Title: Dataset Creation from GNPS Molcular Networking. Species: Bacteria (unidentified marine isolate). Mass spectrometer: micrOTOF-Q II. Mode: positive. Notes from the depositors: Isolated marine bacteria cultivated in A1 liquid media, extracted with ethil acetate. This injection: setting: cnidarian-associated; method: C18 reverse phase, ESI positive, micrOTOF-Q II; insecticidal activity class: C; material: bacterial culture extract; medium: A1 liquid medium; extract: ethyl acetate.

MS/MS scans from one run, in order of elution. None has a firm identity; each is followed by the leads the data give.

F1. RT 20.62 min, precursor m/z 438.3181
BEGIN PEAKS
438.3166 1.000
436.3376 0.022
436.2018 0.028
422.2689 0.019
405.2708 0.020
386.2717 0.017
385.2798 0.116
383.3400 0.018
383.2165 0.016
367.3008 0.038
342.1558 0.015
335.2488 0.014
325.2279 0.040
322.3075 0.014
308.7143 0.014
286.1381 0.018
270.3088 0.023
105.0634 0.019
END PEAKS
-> Tentative composition C25H44NO5+. This scan alone may not settle the call.

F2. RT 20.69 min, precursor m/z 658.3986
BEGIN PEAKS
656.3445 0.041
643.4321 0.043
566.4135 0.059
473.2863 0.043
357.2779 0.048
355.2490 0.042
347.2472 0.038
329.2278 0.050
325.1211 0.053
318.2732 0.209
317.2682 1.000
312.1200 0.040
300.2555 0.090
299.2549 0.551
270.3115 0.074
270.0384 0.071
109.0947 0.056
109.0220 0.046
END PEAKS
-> Tentative composition C30H60NO14+. (p = 0.57).
Assigned peaks: 270.0384 C14H8NO5+ | 270.3115 C18H40N+ | 299.2549 C18H35O3+ | 312.1200 C18H18NO4+ | 317.2682 C18H37O4+ | 325.1211 C23H17O2+ | 357.2779 C24H37O2+

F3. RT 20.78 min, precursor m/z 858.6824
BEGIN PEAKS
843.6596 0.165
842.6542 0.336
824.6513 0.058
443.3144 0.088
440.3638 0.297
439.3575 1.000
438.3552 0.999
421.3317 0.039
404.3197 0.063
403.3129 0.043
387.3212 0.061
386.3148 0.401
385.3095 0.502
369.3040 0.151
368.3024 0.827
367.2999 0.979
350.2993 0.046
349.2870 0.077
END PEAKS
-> C52H92NO8+; most likely C26H44O4 as [2M+NH4]+. No structure assigned. Class: Steroids and steroid derivatives. Another ion of the same compound would help confirm this. (p = 0.79).
Assigned peaks: 349.2870 C26H37+ | 367.2999 C26H39O+ | 385.3095 C26H41O2+ | 387.3212 C26H43O2+ | 438.3552 C26H48NO4+ | 439.3575 C30H47O2+ | 443.3144 C28H43O4+ | 842.6542 C51H88NO8+

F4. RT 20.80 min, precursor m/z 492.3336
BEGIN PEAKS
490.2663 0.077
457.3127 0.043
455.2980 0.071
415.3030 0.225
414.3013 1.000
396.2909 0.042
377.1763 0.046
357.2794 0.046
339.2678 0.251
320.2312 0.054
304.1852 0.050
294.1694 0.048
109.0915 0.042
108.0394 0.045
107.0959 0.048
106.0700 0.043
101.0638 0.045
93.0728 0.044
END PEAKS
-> Tentative composition C28H46NO6+. (p = 0.84).
Assigned peaks: 294.1694 C16H24NO4+ | 339.2678 C24H35O+ | 357.2794 C24H37O2+ | 396.2909 C26H38NO2+ | 414.3013 C26H40NO3+

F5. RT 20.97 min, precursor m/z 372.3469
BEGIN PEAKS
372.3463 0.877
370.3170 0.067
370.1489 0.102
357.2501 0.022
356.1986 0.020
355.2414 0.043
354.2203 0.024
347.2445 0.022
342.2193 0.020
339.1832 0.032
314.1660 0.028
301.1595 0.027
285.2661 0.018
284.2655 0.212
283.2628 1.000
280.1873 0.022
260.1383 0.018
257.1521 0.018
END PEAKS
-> Likely 2-hexadecanoyloxyethyl-(2-hydroxyethyl)-dimethylazanium, CCCCCCCCCCCCCCCC(=O)OCC[N+](C)(C)CCO or a close isomer (C22H46NO3, [M]+). This scan alone may not settle the call. (p = 0.72).
Ranked candidates for C22H46NO3 [M]+: 2-hexadecanoyloxyethyl-(2-hydroxyethyl)-dimethylazanium, CCCCCCCCCCCCCCCC(=O)OCC[N+](C)(C)CCO, p=0.72 | none of these, p=0.28
Assigned peaks: 283.2628 C18H35O2+ | 372.3463 C22H46NO3+ precursor

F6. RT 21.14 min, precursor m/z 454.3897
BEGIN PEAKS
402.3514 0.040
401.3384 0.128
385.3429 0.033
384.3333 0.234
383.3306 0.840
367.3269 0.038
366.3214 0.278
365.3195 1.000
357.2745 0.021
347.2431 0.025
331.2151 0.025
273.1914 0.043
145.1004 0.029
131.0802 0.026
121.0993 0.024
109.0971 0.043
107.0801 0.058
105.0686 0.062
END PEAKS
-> Tentatively 5beta-cholestane-3alpha,7alpha,12alpha,26-tetrol, CC(CO)CCCC(C)C1CCC2C3C(O)CC4CC(O)CCC4(C)C3CC(O)C12C or a related isomer (C27H48O4, [M+NH4]+). Class: Steroids and steroid derivatives. (p = 0.57).
Ranked candidates for C27H48O4 [M+NH4]+: Cholestane-3,7,12,25-tetrol, CC(CCCC(C)(C)O)C1CCC2C3C(O)CC4CC(O)CCC4(C)C3CC(O)C12C, p=0.08 | 5beta-Cholestane-3alpha,7alpha,12alpha,23-tetrol, CC(C)CC(O)CC(C)C1CCC2C3C(O)CC4CC(O)CCC4(C)C3CC(O)C12C, p=0.05 | 5beta-cholestane-3alpha,7alpha,12alpha,24-tetrol, CC(C)C(O)CCC(C)C1CCC2C3C(O)CC4CC(O)CCC4(C)C3CC(O)C12C, p=0.04 | 5beta-cholestane-3alpha,7alpha,12alpha,26-tetrol, CC(CO)CCCC(C)C1CCC2C3C(O)CC4CC(O)CCC4(C)C3CC(O)C12C, p=0.03 | none of these, p=0.80
Assigned peaks: 105.0686 C8H9+ | 365.3195 C27H41+ | 383.3306 C27H43O+ | 401.3384 C27H45O2+ | 402.3514 C23H48NO4+

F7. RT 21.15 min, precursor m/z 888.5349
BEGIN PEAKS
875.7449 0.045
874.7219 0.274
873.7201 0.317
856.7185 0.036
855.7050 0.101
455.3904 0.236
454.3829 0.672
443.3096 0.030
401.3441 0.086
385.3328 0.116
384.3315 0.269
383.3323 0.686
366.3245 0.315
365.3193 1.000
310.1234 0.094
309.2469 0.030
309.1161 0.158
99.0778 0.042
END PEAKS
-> Tentative composition C45H78NO16+. (p = 0.53).
Assigned peaks: 309.1161 C12H21O9+ | 365.3193 C27H41+ | 383.3323 C27H43O+ | 401.3441 C27H45O2+ | 454.3829 C27H52NO4+ | 455.3904 C31H51O2+

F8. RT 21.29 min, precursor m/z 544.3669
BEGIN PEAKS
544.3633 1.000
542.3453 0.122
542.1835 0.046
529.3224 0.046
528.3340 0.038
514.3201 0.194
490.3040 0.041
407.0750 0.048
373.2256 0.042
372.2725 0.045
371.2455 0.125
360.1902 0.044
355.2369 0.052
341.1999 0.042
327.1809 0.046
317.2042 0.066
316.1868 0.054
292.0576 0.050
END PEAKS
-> Tentative composition C32H50NO6+. This scan alone may not settle the call.

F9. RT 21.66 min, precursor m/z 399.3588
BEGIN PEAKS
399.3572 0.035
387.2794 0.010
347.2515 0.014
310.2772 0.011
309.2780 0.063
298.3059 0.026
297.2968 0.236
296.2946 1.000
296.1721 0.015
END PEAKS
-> Likely pendecamaine, CCCCCCCCCCCCCCCC(=O)NCCC[N+](C)(C)CC(=O)[O-] or a close isomer (C23H46N2O3, [M+H]+). Class: Carboxylic acids and derivatives. (p = 0.80).
Ranked candidates for C23H46N2O3 [M+H]+: pendecamaine, CCCCCCCCCCCCCCCC(=O)NCCC[N+](C)(C)CC(=O)[O-], p=0.80 | none of these, p=0.20
Assigned peaks: 296.2946 C19H38NO+ | 309.2780 C20H37O2+ | 399.3572 C23H47N2O3+ precursor

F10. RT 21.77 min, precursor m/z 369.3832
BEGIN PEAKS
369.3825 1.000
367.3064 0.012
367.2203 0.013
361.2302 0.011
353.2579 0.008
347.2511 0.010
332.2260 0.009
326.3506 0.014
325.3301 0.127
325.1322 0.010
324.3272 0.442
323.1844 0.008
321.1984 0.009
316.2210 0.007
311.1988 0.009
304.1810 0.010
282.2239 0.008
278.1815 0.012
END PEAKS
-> Tentative composition C23H49N2O+. (p = 0.86).
Ranked candidates for C23H48N2O [M+H]+: Stearamidopropyl dimethylamine, CCCCCCCCCCCCCCCCCC(=O)NCCCN(C)C, p=0.33 | N-[3-(dimethylamino)propyl]-16-methylheptadecanamide, CC(C)CCCCCCCCCCCCCCC(=O)NCCCN(C)C, p=0.15 | N-[1-(dimethylamino)propan-2-yl]octadecanamide, CCCCCCCCCCCCCCCCCC(=O)NC(C)CN(C)C, p=0.03 | none of these, p=0.49
Assigned peaks: 324.3272 C21H42NO+ | 369.3825 C23H49N2O+ precursor

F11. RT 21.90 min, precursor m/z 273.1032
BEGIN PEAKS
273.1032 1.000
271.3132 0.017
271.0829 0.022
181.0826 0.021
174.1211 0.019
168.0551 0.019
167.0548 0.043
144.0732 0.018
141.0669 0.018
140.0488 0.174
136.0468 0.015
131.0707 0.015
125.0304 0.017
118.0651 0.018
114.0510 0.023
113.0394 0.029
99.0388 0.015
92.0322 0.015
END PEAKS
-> C18H13N2O+; most likely C18H12N2O as [M+H]+. No structure assigned. This scan alone may not settle the call. (p = 0.85).
Ranked candidates for C18H12N2O [M+H]+: phenyl(9H-pyrido[3,4-b]indol-1-yl)methanone, O=C(c1ccccc1)c1nccc2c1[nH]c1ccccc12, p=0.10 | none of these, p=0.90
Assigned peaks: 113.0394 C9H5+ | 118.0651 C8H8N+ | 140.0488 C10H6N+ | 273.1032 C18H13N2O+ precursor

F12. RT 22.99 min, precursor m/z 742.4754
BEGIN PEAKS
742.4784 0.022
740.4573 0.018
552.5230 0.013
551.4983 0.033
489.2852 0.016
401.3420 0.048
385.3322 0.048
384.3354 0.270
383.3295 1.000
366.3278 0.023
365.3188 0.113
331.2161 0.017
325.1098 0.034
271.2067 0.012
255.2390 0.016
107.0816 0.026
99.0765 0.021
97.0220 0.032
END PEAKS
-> C39H68NO12+; most likely C39H64O12 as [M+NH4]+. No structure assigned. (p = 0.83).
Ranked candidates for C39H64O12 [M+NH4]+: 1-Hydroxyvitamin D3 cellobioside, C=C1C(=CC=C2CCCC3(C)C2CCC3C(C)CCCC(C)C)CC(OC2OC(CO)C(OC3OC(CO)C(O)C(O)C3O)C(O)C2O)CC1O, p=0.24 | none of these, p=0.76
Assigned peaks: 365.3188 C27H41+ | 383.3295 C27H43O+ | 401.3420 C27H45O2+ | 742.4784 C39H68NO12+ precursor

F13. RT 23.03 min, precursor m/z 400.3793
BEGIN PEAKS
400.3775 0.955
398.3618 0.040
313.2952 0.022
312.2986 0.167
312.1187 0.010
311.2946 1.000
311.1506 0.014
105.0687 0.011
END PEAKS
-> Tentatively 2-hydroxyethyl-dimethyl-(2-octadecanoyloxyethyl)azanium, CCCCCCCCCCCCCCCCCC(=O)OCC[N+](C)(C)CCO or a related isomer (C24H50NO3, [M]+). (p = 0.59).
Ranked candidates for C24H50NO3 [M]+: 2-hydroxyethyl-dimethyl-(2-octadecanoyloxyethyl)azanium, CCCCCCCCCCCCCCCCCC(=O)OCC[N+](C)(C)CCO, p=0.59 | none of these, p=0.41
Assigned peaks: 311.2946 C20H39O2+ | 400.3775 C24H50NO3+ precursor

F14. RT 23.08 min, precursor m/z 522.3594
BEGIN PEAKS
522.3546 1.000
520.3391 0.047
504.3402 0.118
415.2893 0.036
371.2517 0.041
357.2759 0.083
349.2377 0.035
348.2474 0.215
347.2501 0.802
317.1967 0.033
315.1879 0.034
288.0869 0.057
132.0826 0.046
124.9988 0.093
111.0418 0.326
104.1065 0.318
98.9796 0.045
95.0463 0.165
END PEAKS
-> Tentative composition C26H53NO7P+.

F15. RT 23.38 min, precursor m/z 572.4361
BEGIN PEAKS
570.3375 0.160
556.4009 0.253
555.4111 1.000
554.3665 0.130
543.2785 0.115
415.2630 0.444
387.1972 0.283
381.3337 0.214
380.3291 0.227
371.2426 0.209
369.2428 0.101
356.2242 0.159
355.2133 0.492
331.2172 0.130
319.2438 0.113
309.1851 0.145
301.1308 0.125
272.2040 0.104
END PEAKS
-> Tentative composition C28H62NO10+. This scan alone may not settle the call.

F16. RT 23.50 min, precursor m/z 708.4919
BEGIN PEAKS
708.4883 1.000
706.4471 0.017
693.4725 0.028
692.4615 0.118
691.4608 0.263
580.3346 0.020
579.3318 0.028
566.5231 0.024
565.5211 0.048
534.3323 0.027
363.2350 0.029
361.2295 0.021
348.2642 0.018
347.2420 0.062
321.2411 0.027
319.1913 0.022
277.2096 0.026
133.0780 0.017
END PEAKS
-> Tentative composition C36H70NO12+. This spectrum alone may not be enough to confirm it. (p = 0.67).
Assigned peaks: 321.2411 C20H33O3+ | 347.2420 C18H35O6+ | 363.2350 C18H35O7+ | 579.3318 C28H51O12+ | 580.3346 C27H50NO12+ | 691.4608 C36H67O12+ | 708.4883 C36H70NO12+ precursor

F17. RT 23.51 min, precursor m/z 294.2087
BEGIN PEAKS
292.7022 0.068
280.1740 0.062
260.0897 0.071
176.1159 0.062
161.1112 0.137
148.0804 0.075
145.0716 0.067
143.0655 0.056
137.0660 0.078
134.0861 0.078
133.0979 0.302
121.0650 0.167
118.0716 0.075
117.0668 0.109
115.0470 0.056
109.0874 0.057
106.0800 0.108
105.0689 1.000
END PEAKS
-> Tentative composition C17H28NO3+. (p = 0.59).
Assigned peaks: 105.0689 C8H9+ | 121.0650 C8H9O+

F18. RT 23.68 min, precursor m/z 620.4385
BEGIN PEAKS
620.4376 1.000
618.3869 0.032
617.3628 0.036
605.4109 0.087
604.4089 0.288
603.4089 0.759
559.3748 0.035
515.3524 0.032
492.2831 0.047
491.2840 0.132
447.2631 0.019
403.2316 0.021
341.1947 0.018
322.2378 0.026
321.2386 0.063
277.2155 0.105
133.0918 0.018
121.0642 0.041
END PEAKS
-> Tentative composition C32H62NO10+. (p = 0.89).
Assigned peaks: 121.0642 C8H9O+ | 277.2155 C18H29O2+ | 321.2386 C20H33O3+ | 491.2840 C24H43O10+ | 492.2831 C23H42NO10+ | 515.3524 C28H51O8+ | 559.3748 C30H55O9+ | 603.4089 C32H59O10+ | 604.4089 C31H58NO10+ | 620.4376 C32H62NO10+ precursor

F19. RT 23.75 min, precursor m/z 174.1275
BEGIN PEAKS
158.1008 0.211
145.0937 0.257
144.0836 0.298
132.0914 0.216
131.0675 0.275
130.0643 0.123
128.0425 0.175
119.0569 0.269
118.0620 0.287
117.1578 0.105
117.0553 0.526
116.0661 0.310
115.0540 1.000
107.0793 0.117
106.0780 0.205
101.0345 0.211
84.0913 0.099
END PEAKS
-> C12H16N+; most likely C12H15N as [M+H]+. No structure assigned. Much of the strong signal is not assigned to this ion.

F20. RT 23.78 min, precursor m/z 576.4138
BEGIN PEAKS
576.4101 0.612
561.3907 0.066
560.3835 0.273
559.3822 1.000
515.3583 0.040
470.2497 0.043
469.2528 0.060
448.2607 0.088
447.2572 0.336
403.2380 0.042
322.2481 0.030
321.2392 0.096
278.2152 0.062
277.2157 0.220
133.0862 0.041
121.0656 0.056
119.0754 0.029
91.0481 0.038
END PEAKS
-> [M+NH4]+ of C30H54O9; best candidate, uncertain: Anapoe-X-114, CC(C)(C)CC(C)(C)c1ccc(OCCOCCOCCOCCOCCOCCOCCOCCO)cc1. Class: Benzene and substituted derivatives. (p = 0.62).
Ranked candidates for C30H54O9 [M+NH4]+: Anapoe-X-114, CC(C)(C)CC(C)(C)c1ccc(OCCOCCOCCOCCOCCOCCOCCOCCO)cc1, p=0.62 | none of these, p=0.38
Assigned peaks: 121.0656 C8H9O+ | 133.0862 C6H13O3+ | 277.2157 C18H29O2+ | 447.2572 C22H39O9+ | 515.3583 C28H51O8+ | 559.3822 C30H55O9+ | 576.4101 C30H58NO9+ precursor

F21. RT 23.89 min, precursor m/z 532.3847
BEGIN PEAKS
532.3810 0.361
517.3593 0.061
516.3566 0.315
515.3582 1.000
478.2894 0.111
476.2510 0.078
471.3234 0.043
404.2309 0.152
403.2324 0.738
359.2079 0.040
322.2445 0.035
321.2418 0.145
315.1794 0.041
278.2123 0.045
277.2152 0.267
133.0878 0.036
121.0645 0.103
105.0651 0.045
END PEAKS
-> Tentative composition C28H54NO8+. This scan alone may not settle the call. (p = 0.83).
Assigned peaks: 121.0645 C8H9O+ | 277.2152 C18H29O2+ | 278.2123 C17H28NO2+ | 315.1794 C16H27O6+ | 403.2324 C20H35O8+ | 515.3582 C28H51O8+ | 516.3566 C27H50NO8+ | 532.3810 C28H54NO8+ precursor

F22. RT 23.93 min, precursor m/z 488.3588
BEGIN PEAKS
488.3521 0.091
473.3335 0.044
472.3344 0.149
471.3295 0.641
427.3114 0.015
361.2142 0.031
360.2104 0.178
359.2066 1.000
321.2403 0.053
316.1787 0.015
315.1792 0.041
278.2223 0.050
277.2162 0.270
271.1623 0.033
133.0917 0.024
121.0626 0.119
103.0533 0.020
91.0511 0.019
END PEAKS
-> Likely CC(C)(C)CC(C)(C)c1ccc(OCCOCCOCCOCCOCCOCCO)cc1 (C26H46O7, [M+NH4]+). Class: Benzene and substituted derivatives. (p = 0.72).
Ranked candidates for C26H46O7 [M+NH4]+: CC(C)(C)CC(C)(C)c1ccc(OCCOCCOCCOCCOCCOCCO)cc1, p=0.72 | none of these, p=0.28
Assigned peaks: 121.0626 C8H9O+ | 315.1792 C16H27O6+ | 359.2066 C18H31O7+ | 471.3295 C26H47O7+ | 488.3521 C26H50NO7+ precursor

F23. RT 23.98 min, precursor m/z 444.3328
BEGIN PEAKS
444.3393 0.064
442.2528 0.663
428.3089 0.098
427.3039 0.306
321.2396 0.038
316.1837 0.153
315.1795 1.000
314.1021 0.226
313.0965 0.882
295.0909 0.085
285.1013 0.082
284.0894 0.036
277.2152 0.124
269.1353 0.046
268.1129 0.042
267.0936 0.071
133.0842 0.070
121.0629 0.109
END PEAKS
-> Tentative composition C24H46NO6+. This scan alone may not settle the call. Much of the strong signal is not assigned to this ion.

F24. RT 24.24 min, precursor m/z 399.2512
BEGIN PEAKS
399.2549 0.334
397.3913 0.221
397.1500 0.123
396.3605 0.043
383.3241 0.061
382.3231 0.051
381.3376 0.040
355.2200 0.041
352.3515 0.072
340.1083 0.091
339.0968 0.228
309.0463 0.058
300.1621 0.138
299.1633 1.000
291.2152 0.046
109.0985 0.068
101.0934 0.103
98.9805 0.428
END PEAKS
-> [M+H]+ of C18H39O7P; best candidate, uncertain: Tri(butoxyethyl)phosphate, CCCCOCCOP(=O)(OCCOCCCC)OCCOCCCC.

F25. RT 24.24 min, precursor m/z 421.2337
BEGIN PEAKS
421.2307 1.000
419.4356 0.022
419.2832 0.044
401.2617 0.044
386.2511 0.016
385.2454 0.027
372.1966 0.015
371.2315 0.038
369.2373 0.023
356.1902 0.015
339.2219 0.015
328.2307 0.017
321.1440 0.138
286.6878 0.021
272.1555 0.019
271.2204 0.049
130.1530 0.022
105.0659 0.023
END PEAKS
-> Tentative composition C18H39NaO7P+. This scan alone may not settle the call.
